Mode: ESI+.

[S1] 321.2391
321.238 [100] <C18H34NaO3+ (precursor)>, 113.058 [49], 109.102 [29] <C8H13+>,
105.069 [28], 147.119 [26], 121.100 [22],
133.099 [22], 135.114 [20], 93.068 [19],
161.132 [18] <C12H17+>, 131.082 [18], 149.131 [16] <C11H17+>,
95.048 [16], 107.086 [15] <C8H11+>, 122.104 [15],
141.126 [14] <C9H17O+>, 95.085 [14] <C7H11+>, 201.161 [14],
173.129 [13], 217.183 [13], 91.054 [12] <C7H7+>,
163.146 [12]
Result: Tentatively 10-Oxooctadecanoic acid, CCCCCCCCC(=O)CCCCCCCCC(=O)O (C18H34O3, [M+Na]+). This ion alone may not settle the call. Confidence 0.57. Eluted at 10.6 min.

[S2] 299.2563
141.126 [100] <C9H17O+>, 123.116 [57] <C9H15+>, 109.099 [48] <C8H13+>,
95.085 [43] <C7H11+>, 107.084 [34] <C8H11+>, 147.116 [33] <C11H15+>,
133.099 [27] <C10H13+>, 161.131 [23] <C12H17+>, 119.085 [22] <C9H11+>,
235.240 [22] <C17H31+ (loss of CH2O2 + H2O)>, 253.253 [22] <C17H33O+ (loss of CH2O2)>, 105.070 [21] <C8H9+>,
93.069 [20] <C7H9+>, 175.147 [19], 135.116 [19] <C10H15+>,
121.102 [16] <C9H13+>, 151.112 [16] <C10H15O+>, 183.175 [15] <C12H23O+>,
151.145 [14], 245.225 [14] <C18H29+ (loss of 3 H2O)>, 169.158 [14] <C11H21O+>,
165.160 [12]
Result: Ion formula probably C18H35O3+. Confidence 0.90. Eluted at 10.6 min.

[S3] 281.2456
149.021 [100], 107.085 [45] <C8H11+>, 95.085 [38] <C7H11+>,
121.099 [33] <C9H13+>, 119.086 [29] <C9H11+>, 105.072 [28],
135.115 [26] <C10H15+>, 177.161 [25] <C13H21+>, 149.131 [25] <C11H17+>,
91.054 [23] <C7H7+>, 123.114 [23], 254.142 [22],
111.114 [20], 93.068 [19] <C7H9+>, 147.114 [18] <C11H15+>,
163.150 [17], 109.102 [17] <C8H13+>, 139.112 [16] <C9H15O+>,
224.128 [15], 210.115 [15], 97.064 [14] <C6H9O+>,
125.096 [13] <C8H13O+>
Result: Composition C18H33O2+; not identified further. Confidence 0.98. Eluted at 10.6 min.

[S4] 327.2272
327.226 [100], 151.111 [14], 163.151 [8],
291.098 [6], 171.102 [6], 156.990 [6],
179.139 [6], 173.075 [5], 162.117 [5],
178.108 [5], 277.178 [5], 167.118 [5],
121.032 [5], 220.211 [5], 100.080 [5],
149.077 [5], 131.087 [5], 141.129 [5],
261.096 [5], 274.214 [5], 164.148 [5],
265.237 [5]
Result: Composition C20H32NaO2+; not identified further. This ion alone may not settle the call. Eluted at 10.7 min.

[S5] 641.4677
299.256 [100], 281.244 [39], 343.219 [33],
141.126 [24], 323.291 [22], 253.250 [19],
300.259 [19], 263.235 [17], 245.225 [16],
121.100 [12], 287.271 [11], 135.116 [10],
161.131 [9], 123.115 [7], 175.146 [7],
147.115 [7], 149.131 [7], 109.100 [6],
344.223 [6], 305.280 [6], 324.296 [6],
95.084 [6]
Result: Tentative formulas, best first: C40H66O4P+ (score 0.08, explains 100%). Eluted at 10.7 min.

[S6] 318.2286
141.126 [100] <C9H17O+>, 109.101 [58] <C8H13+>, 123.117 [52] <C9H15+>,
253.251 [44], 147.114 [42], 119.084 [31] <C9H11+>,
151.111 [28] <C10H15O+>, 95.084 [27] <C7H11+>, 169.158 [26] <C11H21O+>,
235.238 [26], 245.224 [22], 142.129 [22],
254.253 [21], 299.256 [21], 161.131 [20] <C12H17+>,
105.066 [18], 135.113 [18], 281.248 [16],
124.117 [15], 137.128 [15], 133.100 [14] <C10H13+>,
165.123 [13]
Result: Ion formula probably C16H32NO5+. The call may need more than this one scan. Confidence 0.58. Eluted at 10.8 min.
Candidates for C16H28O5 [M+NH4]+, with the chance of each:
- dimethyl 3-oxotetradecanedioate, COC(=O)CCCCCCCCCCC(=O)CC(=O)OC: 0.18
- something else: 0.82

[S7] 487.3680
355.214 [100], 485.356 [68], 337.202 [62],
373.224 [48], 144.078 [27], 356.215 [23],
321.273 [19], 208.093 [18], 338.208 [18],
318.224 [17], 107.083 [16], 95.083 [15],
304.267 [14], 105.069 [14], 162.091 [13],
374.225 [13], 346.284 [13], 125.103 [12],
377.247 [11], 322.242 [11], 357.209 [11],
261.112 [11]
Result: No annotation. Eluted at 10.8 min.

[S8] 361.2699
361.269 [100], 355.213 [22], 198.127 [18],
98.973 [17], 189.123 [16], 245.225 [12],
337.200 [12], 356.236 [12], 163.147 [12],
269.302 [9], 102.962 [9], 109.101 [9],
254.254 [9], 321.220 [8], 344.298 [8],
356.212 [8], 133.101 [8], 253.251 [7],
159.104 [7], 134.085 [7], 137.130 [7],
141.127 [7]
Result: Fragments with one fitting formula: 109.101 C8H13+. Eluted at 10.8 min.

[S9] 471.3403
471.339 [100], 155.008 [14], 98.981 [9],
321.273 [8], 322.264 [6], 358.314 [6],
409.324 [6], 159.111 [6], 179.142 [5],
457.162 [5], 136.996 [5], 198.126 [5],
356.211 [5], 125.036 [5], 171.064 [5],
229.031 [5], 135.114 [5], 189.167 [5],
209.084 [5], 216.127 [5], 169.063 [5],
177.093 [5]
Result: Ion formula probably C30H47O4+. This scan alone may not settle the call. Eluted at 10.9 min.

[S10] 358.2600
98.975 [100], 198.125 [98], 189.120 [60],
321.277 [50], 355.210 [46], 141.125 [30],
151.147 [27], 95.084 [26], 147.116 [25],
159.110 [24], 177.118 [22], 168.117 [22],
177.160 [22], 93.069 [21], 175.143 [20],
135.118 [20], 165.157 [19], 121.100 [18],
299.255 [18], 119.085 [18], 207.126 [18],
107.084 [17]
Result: Fragments with one fitting formula: 135.118 C10H15+. Eluted at 10.9 min.

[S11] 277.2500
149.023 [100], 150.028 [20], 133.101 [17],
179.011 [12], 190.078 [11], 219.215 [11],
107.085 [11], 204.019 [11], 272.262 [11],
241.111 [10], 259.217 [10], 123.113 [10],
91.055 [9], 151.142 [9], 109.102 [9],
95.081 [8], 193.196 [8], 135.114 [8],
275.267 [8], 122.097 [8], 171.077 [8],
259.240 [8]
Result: Ion formula probably C19H33O+. This scan alone may not settle the call. Some main peaks are unassigned, so the spectrum may be mixed. Eluted at 10.9 min.

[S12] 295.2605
113.059 [100] <C6H9O2+>, 95.048 [22] <C6H7O+>, 91.053 [13] <C7H7+>,
135.113 [11], 95.085 [10] <C7H11+>, 119.084 [8] <C9H11+>,
133.101 [7] <C10H13+>, 295.263 [7] <C19H35O2+ (precursor)>, 159.118 [7],
123.079 [7] <C8H11O+>, 115.072 [6], 75.044 [6] <C3H7O2+>,
219.206 [6], 277.245 [6], 230.191 [6],
107.086 [6] <C8H11+>, 137.093 [5], 194.161 [5],
109.105 [5], 149.124 [5], 252.158 [5],
172.080 [5]
Result: Ion formula probably C19H35O2+. Confidence 0.78. Eluted at 11.0 min.

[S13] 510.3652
142.025 [100] <C2H9NO4P+>, 369.348 [94] <C27H45+>, 147.115 [75] <C11H15+>,
161.131 [49] <C12H17+>, 135.115 [32] <C10H15+>, 370.351 [29],
175.145 [21] <C13H19+>, 149.131 [18] <C11H17+>, 109.100 [17] <C8H13+>,
243.207 [15], 215.178 [14] <C16H23+>, 189.162 [13] <C14H21+>,
121.100 [13] <C9H13+>, 201.162 [12] <C15H21+>, 203.175 [12],
133.100 [11] <C10H13+>, 95.085 [10] <C7H11+>, 123.117 [10] <C9H15+>,
219.207 [10] <C16H27+>, 287.268 [10], 259.240 [9] <C19H31+>,
111.115 [8] <C8H15+>
Result: Tentatively CC(C)CCCC(C)C1CCC2C3CC=C4CC(OP(=O)(O)OCCN)CCC4(C)C3CCC12C (C29H52NO4P, [M+H]+). Confidence 0.57. Eluted at 11.0 min.
Candidates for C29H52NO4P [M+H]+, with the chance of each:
- CC(C)CCCC(C)C1CCC2C3CC=C4CC(OP(=O)(O)OCCN)CCC4(C)C3CCC12C: 0.57
- CC(C)CCCC(C)C1CCC2C3CC=C4CC(NCCOP(=O)(O)O)CCC4(C)C3CCC12C (in silico): 0.04
- something else: 0.39

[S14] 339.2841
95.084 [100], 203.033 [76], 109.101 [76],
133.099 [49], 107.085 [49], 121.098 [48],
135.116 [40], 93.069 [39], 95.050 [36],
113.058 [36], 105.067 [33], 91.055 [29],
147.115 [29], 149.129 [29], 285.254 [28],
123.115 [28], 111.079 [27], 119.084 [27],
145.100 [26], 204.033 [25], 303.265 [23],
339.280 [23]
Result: Neutral losses: 2 H2O to 303.265, 3 H2O to 285.254. Eluted at 11.1 min.

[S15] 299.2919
109.100 [100] <C8H13+>, 95.084 [88] <C7H11+>, 111.116 [27] <C8H15+>,
97.100 [23] <C7H13+>, 123.117 [21] <C9H15+>, 96.089 [20],
105.066 [17], 137.130 [16], 91.056 [15],
110.103 [14], 165.160 [14], 151.147 [11] <C11H19+>,
186.089 [9], 213.087 [9], 165.091 [9],
177.038 [9], 135.118 [8] <C10H15+>, 162.126 [8],
170.950 [8], 175.149 [8], 95.064 [8],
157.104 [8]
Result: Ion formula probably C19H39O2+. Confidence 0.84. Eluted at 11.1 min.
Candidates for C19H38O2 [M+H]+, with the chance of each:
- pristanate, CC(C)CCCC(C)CCCC(C)CCCC(C)C(=O)O: 0.22
- something else: 0.78

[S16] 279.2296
95.085 [100] <C7H11+>, 109.100 [71] <C8H13+>, 149.022 [64],
131.085 [44] <C10H11+>, 149.132 [32] <C11H17+>, 123.115 [30] <C9H15+>,
147.115 [29] <C11H15+>, 121.098 [24], 279.228 [23] <C18H31O2+ (precursor)>,
137.131 [22] <C10H17+>, 135.115 [21] <C10H15+>, 105.068 [20] <C8H9+>,
145.100 [19] <C11H13+>, 163.146 [18] <C12H19+>, 163.113 [17] <C11H15O+>,
107.085 [17] <C8H11+>, 159.116 [16], 96.089 [16],
91.055 [16] <C7H7+>, 133.100 [14] <C10H13+>, 187.144 [13],
108.087 [12]
Result: Ion formula probably C18H31O2+. This scan alone may not settle the call. Confidence 0.90. Eluted at 11.2 min.

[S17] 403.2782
151.074 [100] <C9H11O2+>, 403.278 [28] <C25H39O4+ (precursor)>, 191.105 [18] <C12H15O2+>,
205.119 [9] <C13H17O2+>, 387.283 [8], 123.080 [7] <C8H11O+>,
228.135 [7], 152.077 [7], 317.169 [5],
254.918 [5], 246.221 [5], 203.104 [5] <C13H15O2+>,
135.083 [5], 177.091 [4] <C11H13O2+>, 152.101 [4],
368.255 [4], 191.132 [4], 153.081 [4],
189.120 [4], 161.100 [4], 162.129 [4],
195.067 [4]
Result: Ion formula probably C25H39O4+. This scan alone may not settle the call. Confidence 0.76. Eluted at 11.2 min.

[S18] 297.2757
297.275 [100] <C19H37O2+ (precursor)>, 279.267 [90] <C19H35O+ (loss of H2O)>, 95.086 [65] <C7H11+>,
109.099 [64] <C8H13+>, 121.099 [44] <C9H13+>, 280.267 [35],
107.084 [27] <C8H11+>, 96.090 [21], 135.114 [18],
163.149 [18] <C12H19+>, 141.125 [16] <C9H17O+>, 281.272 [16],
149.134 [16], 93.069 [15] <C7H9+>, 131.079 [13],
117.074 [12], 256.264 [12], 251.757 [12],
105.068 [11] <C8H9+>, 140.145 [11], 180.180 [11],
91.053 [11] <C7H7+>
Result: Ion formula probably C19H37O2+. Confidence 0.50. Eluted at 11.4 min.

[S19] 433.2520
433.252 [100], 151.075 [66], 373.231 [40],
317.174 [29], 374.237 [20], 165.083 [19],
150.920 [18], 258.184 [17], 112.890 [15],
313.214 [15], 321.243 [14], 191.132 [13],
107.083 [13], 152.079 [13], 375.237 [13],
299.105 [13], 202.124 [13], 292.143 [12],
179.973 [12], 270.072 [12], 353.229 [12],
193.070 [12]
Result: Ion formula probably C23H38NaO6+. This scan alone may not settle the call. Eluted at 11.4 min.

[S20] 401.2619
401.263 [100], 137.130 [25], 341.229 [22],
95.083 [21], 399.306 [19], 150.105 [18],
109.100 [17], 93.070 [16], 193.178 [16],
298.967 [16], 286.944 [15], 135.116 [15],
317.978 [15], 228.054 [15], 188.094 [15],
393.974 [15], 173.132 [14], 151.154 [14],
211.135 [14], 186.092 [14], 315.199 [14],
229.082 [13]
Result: Ion formula probably C23H38NaO4+. This scan alone may not settle the call. Some main peaks are unassigned, so the spectrum may be mixed. Eluted at 11.4 min.

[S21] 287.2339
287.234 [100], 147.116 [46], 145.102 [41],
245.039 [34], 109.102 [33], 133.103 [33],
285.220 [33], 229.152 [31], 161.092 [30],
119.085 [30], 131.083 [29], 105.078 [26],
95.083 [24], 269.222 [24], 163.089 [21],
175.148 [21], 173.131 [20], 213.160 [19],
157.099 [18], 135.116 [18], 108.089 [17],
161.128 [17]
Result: Ion formula probably C20H31O+. Some main peaks are unassigned, so the spectrum may be mixed. Eluted at 11.5 min.

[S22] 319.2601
113.058 [100] <C6H9O2+>, 95.047 [29] <C6H7O+>, 133.099 [27] <C10H13+>,
119.082 [26], 137.131 [22] <C10H17+>, 105.067 [20] <C8H9+>,
109.097 [18], 117.070 [17] <C9H9+>, 95.086 [17] <C7H11+>,
145.098 [17], 131.085 [16] <C10H11+>, 92.057 [16],
147.115 [16] <C11H15+>, 135.115 [16] <C10H15+>, 146.106 [15],
107.084 [14] <C8H11+>, 129.066 [14], 143.085 [13] <C11H11+>,
151.959 [12], 274.898 [12], 121.099 [11] <C9H13+>,
149.136 [11]
Result: Ion formula probably C21H35O2+. Confidence 0.66. Eluted at 11.6 min.
Candidates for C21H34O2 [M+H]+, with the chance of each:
- 3alpha-hydroxy-5alpha-pregnan-20-one, CC(=O)C1CCC2C3CCC4CC(O)CCC4(C)C3CCC12C: 0.12
- 5alpha-pregnan-20beta-ol-3-one, CC(O)C1CCC2C3CCC4CC(=O)CCC4(C)C3CCC12C: 0.04
- something else: 0.84

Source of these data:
Source: Homo sapiens
MS platform: maXis
Study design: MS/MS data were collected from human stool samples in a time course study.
Material: stool
Method: maXis instrument, MS/MS
Title: Human Stool Study from Human Stool
